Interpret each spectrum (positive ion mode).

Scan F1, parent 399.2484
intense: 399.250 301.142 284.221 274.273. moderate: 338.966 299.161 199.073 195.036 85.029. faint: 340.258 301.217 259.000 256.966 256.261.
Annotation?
Best ion formula, uncertain: C18H40O7P+. A better scan would help confirm this. tR 1.1 min.

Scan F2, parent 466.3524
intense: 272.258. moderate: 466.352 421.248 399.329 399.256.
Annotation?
Formula candidates: C27H48NO5+, score 0.26. tR 1.1 min.

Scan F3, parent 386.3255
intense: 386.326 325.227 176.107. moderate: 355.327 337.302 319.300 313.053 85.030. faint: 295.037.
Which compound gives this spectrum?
Best ion formula, uncertain: C22H44NO4+. A better scan would help confirm this. Much of the strong signal is not assigned to this ion. tR 1.2 min.

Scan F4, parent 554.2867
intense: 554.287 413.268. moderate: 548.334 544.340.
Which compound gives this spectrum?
Mass differences fit C2H8NO4P to 413.268. Formula candidates: C35H40NO5+, score 0.12. tR 1.3 min.

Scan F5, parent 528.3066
intense: 528.309 [precursor] 496.338 387.288 [C25H39O3+] 184.073 [C5H15NO4P+]. moderate: 365.265. faint: 506.293 478.320.
Identity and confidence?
Best ion formula, uncertain: C27H47NO7P+. A better scan would help confirm this. Confidence 0.82. tR 1.4 min.

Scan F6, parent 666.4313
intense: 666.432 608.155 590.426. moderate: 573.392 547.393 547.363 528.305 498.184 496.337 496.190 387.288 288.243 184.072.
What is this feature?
Best ion formula, uncertain: C33H65NO10P+. A better scan would help confirm this. tR 1.4 min.

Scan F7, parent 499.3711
intense: 300.290 [C18H38NO2+]. moderate: 494.316 400.342 [C23H46NO4+ (C4H5NO2 lost)]. faint: 282.280 [C18H36NO+].
Which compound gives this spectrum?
Best ion formula, uncertain: C27H51N2O6+. This ion alone may not settle the call. Confidence 0.86. tR 1.5 min.

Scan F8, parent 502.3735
intense: 502.372 [precursor] 485.346 [C27H49O7+ (NH3 lost)] 300.290 [C18H38NO2+]. moderate: 499.364 499.309 494.313 443.278 400.343 [C23H46NO4+] 359.207 [C18H31O7+] 291.234 247.206 [C17H27O+] 177.113 165.092 [C10H13O2+]. faint: 499.158 458.342 361.276 315.179 [C16H27O6+] 209.117 [C12H17O3+].
What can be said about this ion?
Best ion formula, uncertain: C27H52NO7+. A better scan would help confirm this. Confidence 0.85. tR 1.5 min.

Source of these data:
Organism: Rattus norvegicus
Preparation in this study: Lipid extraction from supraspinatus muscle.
Time: 60 days after surgery
Material: supraspinatus muscle
Setting: right shoulder
Health: rotator cuff tear
Study: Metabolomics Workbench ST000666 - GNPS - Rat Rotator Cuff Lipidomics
